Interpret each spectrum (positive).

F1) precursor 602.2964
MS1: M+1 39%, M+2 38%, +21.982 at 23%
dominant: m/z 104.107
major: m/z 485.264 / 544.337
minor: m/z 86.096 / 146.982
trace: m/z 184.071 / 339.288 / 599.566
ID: Low-mass fragments fit 104.107 C5H14NO+, 86.096 C5H12N+. Often a marker: 104.107 (choline); isomers are possible. No confident formula. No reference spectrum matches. tR 15.8 min. CE 32.

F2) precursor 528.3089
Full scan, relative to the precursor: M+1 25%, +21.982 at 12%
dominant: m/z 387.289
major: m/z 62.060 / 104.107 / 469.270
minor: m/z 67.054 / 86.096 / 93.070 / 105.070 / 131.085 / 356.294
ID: Tentatively the lipid LPE 22:5 (C27H46NO7P, [M+H]+). tR 15.8 min. CE 32.
Assigned peaks: 62.060 C2H8NO+; 67.054 C5H7+; 86.096 C5H12N+; 93.070 C7H9+; 104.107 C5H14NO+; 105.070 C8H9+; 131.085 C10H11+; 387.289 C25H39O3+ (C2H8NO4P lost)

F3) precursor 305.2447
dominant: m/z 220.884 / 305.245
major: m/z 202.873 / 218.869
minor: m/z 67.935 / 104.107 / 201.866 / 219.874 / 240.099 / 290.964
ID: Composition C18H34NaO2+; not identified further. Another ion of the same compound would help confirm this. Much of the strong signal is not assigned to this ion. The spectrum may be mixed. tR 15.9 min. CE 32.

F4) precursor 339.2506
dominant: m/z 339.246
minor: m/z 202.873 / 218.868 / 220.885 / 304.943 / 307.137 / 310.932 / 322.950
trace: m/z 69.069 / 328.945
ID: No confident formula. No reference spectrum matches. The spectrum may be mixed. tR 15.8 min. CE 32.

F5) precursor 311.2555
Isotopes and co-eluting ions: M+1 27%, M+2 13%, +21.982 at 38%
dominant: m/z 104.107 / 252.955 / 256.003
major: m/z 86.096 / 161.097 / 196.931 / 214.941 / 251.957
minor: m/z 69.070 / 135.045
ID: Low-mass fragments fit 104.107 C5H14NO+, 86.096 C5H12N+, 69.070 C5H9+. Often a marker: 104.107 (choline), 86.096 (leucine or isoleucine immonium); isomers are possible. No confident formula. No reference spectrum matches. tR 15.9 min. CE 32.

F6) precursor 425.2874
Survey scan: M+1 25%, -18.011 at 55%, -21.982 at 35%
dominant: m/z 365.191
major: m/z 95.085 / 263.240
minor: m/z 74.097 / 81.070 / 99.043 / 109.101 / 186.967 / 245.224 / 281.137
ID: Precursor loses C6H12O6 to 245.224. Low-mass fragments fit 95.085 C7H11+, 81.070 C6H9+, 74.097 C4H12N+. No confident formula. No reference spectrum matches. tR 15.8 min. CE 32.

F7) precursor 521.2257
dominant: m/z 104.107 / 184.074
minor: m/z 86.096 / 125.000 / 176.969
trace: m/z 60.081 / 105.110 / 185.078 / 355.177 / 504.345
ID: Low-mass fragments fit 104.107 C5H14NO+, 86.096 C5H12N+, 60.081 C3H10N+. Often a marker: 104.107 (choline); isomers are possible. No confident formula. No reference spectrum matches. The spectrum may be mixed. tR 15.8 min. CE 32.

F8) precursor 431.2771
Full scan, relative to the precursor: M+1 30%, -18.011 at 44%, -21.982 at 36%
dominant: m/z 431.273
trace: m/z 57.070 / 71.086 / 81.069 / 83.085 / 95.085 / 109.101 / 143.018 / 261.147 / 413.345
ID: Low-mass fragments fit 109.101 C8H13+, 71.086 C5H11+, 57.070 C4H9+. No confident formula. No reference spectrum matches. tR 15.8 min. CE 32.

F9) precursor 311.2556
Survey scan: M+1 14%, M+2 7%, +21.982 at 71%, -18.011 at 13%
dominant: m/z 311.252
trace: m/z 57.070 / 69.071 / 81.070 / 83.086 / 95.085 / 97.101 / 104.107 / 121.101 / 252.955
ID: Low-mass fragments fit 104.107 C5H14NO+, 97.101 C7H13+, 95.085 C7H11+, 83.086 C6H11+, 81.070 C6H9+, 57.070 C4H9+. Often a marker: 104.107 (choline); isomers are possible. No confident formula. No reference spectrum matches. tR 15.8 min. CE 32.

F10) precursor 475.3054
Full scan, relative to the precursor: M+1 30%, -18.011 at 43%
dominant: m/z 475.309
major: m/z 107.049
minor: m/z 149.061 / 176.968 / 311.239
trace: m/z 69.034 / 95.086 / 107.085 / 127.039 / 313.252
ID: Precursor loses C6H10O5 to 313.252. Low-mass fragments fit 127.039 C6H7O3+, 107.085 C8H11+, 107.049 C7H7O+, 95.086 C7H11+, 69.034 C4H5O+. No confident formula. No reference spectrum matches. tR 15.8 min. CE 32.

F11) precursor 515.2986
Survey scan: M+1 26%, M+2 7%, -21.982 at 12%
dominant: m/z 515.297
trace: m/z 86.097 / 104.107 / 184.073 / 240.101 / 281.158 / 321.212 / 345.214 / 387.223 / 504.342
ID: Low-mass fragments fit 104.107 C5H14NO+, 86.097 C5H12N+. Often a marker: 104.107 (choline); isomers are possible. No confident formula. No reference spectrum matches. tR 15.8 min. CE 32.

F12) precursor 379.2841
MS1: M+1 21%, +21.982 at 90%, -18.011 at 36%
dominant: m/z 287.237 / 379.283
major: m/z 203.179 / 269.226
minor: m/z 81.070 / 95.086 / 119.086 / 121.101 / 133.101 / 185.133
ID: Likely formula C23H38O4 ([M+H]+, ion C23H39O4+). Likely class: Glycerolipids. tR 15.9 min. CE 32.
Assigned peaks: 81.070 C6H9+; 95.086 C7H11+; 119.086 C9H11+; 121.101 C9H13+; 133.101 C10H13+; 185.133 C14H17+ (C9H22O4 lost); 203.179 C15H23+ (C8H16O4 lost); 269.226 C20H29+ (C3H10O4 lost); 287.237 C20H31O+ (C3H8O3 lost); 379.283 C23H39O4+ precursor

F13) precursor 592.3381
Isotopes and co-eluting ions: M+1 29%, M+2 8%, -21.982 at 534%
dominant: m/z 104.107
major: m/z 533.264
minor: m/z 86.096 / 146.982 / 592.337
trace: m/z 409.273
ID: Tentatively the lipid LPC 22:5 (C30H52NO7P, [M+Na]+). tR 15.8 min. CE 32.
Assigned peaks: 86.096 C5H12N+; 104.107 C5H14NO+; 146.982 C2H5NaO4P+; 533.264 C27H43NaO7P+ (C3H9N lost); 592.337 C30H52NNaO7P+ precursor

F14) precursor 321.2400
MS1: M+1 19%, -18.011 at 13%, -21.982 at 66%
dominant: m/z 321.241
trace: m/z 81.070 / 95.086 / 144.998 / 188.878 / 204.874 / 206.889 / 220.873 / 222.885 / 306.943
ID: Tentative composition C18H34NaO3+. A better scan would help confirm this. tR 15.8 min. CE 32.

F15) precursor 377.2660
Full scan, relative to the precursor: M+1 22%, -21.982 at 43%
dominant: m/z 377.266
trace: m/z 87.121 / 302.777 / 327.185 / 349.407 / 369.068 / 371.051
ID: Composition C21H38NaO4+; not identified further. Another ion of the same compound would help confirm this. tR 15.9 min. CE 32.

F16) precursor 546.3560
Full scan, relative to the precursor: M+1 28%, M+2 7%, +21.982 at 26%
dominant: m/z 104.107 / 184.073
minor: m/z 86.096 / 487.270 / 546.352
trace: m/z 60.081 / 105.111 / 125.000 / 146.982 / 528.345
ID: Tentatively the lipid LPC 20:3 (C28H52NO7P, [M+H]+). tR 15.8 min. CE 32.
Assigned peaks: 60.081 C3H10N+; 86.096 C5H12N+; 104.107 C5H14NO+; 125.000 C2H6O4P+; 184.073 C5H15NO4P+; 528.345 C28H51NO6P+ (H2O lost); 546.352 C28H53NO7P+ precursor

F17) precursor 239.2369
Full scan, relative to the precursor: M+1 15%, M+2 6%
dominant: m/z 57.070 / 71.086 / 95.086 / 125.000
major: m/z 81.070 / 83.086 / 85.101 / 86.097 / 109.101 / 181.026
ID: Low-mass fragments fit 109.101 C8H13+, 95.086 C7H11+, 85.101 C6H13+, 83.086 C6H11+, 81.070 C6H9+, 71.086 C5H11+, 57.070 C4H9+. No confident formula. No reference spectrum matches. tR 15.9 min. CE 32.

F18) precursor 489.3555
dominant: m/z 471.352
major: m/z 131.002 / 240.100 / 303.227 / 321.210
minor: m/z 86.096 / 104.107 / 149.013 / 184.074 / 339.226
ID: Low-mass fragments fit 104.107 C5H14NO+, 86.096 C5H12N+. Often a marker: 104.107 (choline); isomers are possible. No confident formula. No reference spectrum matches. The spectrum may be mixed. tR 15.8 min. CE 32.

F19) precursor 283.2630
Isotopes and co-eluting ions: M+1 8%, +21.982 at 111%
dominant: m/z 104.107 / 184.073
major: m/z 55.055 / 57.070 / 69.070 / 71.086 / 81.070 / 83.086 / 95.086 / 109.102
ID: Low-mass fragments fit 109.102 C8H13+, 95.086 C7H11+, 83.086 C6H11+, 81.070 C6H9+, 71.086 C5H11+, 69.070 C5H9+, 57.070 C4H9+, 55.055 C4H7+. No confident formula. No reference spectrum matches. tR 15.8 min. CE 32.

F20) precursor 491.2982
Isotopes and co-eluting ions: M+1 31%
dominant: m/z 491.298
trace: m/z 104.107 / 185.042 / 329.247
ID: Tentative composition C26H44NaO7+. tR 15.8 min. CE 32.
Assigned peaks: 185.042 C6H10NaO5+; 329.247 C22H33O2+ (C4H11NaO5 lost); 491.298 C26H44NaO7+ precursor

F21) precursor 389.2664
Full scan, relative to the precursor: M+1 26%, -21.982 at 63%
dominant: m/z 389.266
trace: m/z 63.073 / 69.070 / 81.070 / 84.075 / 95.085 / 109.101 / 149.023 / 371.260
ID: Composition C22H38NaO4+; not identified further. Another ion of the same compound would help confirm this. tR 15.8 min. CE 32.

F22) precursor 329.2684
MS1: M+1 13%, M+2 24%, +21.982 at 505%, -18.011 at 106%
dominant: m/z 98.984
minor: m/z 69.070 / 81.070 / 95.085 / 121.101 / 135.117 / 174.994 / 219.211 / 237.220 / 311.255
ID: Composition C19H37O4+; not identified further. tR 15.8 min. CE 32.

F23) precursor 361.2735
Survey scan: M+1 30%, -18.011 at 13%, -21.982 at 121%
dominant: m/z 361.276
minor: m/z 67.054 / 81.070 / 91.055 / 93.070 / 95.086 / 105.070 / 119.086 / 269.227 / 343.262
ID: Precursor loses H2O to 343.262. Low-mass fragments fit 119.086 C9H11+, 105.070 C8H9+, 95.086 C7H11+, 93.070 C7H9+, 91.055 C7H7+, 81.070 C6H9+, 67.054 C5H7+. Often a marker: 91.055 (benzyl or tropylium); isomers are possible. No confident formula. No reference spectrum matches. tR 15.9 min. CE 32.

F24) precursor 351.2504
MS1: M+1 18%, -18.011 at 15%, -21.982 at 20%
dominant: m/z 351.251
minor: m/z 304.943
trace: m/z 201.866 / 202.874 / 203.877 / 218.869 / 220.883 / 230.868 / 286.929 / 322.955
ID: Tentative composition C19H36NaO4+. Another ion of the same compound would help confirm this. tR 15.8 min. CE 32.

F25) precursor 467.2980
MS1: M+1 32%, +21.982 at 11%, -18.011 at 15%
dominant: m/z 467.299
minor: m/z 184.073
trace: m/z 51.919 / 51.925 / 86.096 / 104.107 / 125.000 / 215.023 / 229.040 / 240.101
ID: Low-mass fragments fit 104.107 C5H14NO+, 86.096 C5H12N+. Often a marker: 104.107 (choline); isomers are possible. No confident formula. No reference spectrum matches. tR 15.8 min. CE 32.

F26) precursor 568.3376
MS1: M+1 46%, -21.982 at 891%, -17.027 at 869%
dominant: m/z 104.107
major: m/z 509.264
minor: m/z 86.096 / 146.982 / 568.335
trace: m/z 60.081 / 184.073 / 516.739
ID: Tentatively the lipid LPC 20:3 (C28H52NO7P, [M+Na]+). tR 15.8 min. CE 32.
Assigned peaks: 86.096 C5H12N+; 104.107 C5H14NO+; 146.982 C2H5NaO4P+; 509.264 C25H43NaO7P+ (C3H9N lost); 568.335 C28H52NNaO7P+ precursor

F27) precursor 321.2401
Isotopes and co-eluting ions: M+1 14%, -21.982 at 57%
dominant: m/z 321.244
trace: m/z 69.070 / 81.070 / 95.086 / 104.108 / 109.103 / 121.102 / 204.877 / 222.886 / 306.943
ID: Low-mass fragments fit 104.108 C5H14NO+, 95.086 C7H11+, 81.070 C6H9+, 69.070 C5H9+. Often a marker: 104.108 (choline); isomers are possible. No confident formula. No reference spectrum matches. tR 15.9 min. CE 32.

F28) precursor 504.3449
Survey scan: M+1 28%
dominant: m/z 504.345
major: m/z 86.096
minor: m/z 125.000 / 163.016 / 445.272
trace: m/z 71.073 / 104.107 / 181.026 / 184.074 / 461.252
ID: Tentative composition C26H51NO6P+. Likely class: Glycerophospholipids. tR 15.9 min. CE 32.
Assigned peaks: 86.096 C5H12N+; 104.107 C5H14NO+; 125.000 C2H6O4P+; 163.016 C5H8O4P+; 181.026 C5H10O5P+; 184.074 C5H15NO4P+; 445.272 C23H42O6P+ (C3H9N lost); 504.345 C26H51NO6P+ precursor

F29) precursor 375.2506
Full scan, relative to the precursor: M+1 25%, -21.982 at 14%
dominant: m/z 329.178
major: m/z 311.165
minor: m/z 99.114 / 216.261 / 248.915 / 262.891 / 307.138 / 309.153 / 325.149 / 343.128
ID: Composition C21H36NaO4+; not identified further. Another ion of the same compound would help confirm this. tR 15.8 min. CE 32.

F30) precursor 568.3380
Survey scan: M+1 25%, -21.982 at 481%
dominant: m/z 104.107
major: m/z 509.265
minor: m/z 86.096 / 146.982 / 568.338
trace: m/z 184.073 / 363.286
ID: Tentatively the lipid LPC 20:3 (C28H52NO7P, [M+Na]+). tR 15.8 min. CE 32.
Assigned peaks: 86.096 C5H12N+; 104.107 C5H14NO+; 146.982 C2H5NaO4P+; 509.265 C25H43NaO7P+ (C3H9N lost); 568.338 C28H52NNaO7P+ precursor

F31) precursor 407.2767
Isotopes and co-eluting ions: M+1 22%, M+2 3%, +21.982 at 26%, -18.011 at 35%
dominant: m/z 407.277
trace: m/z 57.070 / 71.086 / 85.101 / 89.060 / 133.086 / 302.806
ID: Tentative composition C22H40NaO5+. Another ion of the same compound would help confirm this. tR 15.8 min. CE 32.
Assigned peaks: 57.070 C4H9+; 71.086 C5H11+; 85.101 C6H13+; 407.277 C22H40NaO5+ precursor

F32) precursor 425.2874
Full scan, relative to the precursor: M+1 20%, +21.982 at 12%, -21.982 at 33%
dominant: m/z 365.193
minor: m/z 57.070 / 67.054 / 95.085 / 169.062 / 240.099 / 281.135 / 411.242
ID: Composition C22H42NaO6+; not identified further. Another ion of the same compound would help confirm this. tR 15.9 min. CE 32.

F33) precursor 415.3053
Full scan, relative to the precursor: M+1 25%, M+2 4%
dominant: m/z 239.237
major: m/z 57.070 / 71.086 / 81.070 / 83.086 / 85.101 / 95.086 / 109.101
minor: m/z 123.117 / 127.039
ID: Ranked ion formulas (unconfirmed): C23H43O6+ (90% of fragment height). The first would be C23H42O6 as [M+H]+. If C23H43O6+: fragment formulas: 239.237 C16H31O+, 127.039 C6H7O3+, 123.117 C9H15+, 109.101 C8H13+, 95.086 C7H11+, 85.101 C6H13+, 83.086 C6H11+, 81.070 C6H9+, 71.086 C5H11+, 57.070 C4H9+. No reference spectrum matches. tR 15.9 min. CE 32.

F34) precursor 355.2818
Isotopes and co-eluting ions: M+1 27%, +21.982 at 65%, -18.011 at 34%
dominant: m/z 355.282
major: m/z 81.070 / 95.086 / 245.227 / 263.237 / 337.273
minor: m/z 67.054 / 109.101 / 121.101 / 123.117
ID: Likely siloxane background ion. A better scan would help confirm this. tR 15.8 min. CE 32.

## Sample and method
Sample origin: Homo sapiens
Instrument: Thermo Q Exactive HF-X Orbitrap
Run type: standard
Material: NIST SRM 1950 blood plasma
This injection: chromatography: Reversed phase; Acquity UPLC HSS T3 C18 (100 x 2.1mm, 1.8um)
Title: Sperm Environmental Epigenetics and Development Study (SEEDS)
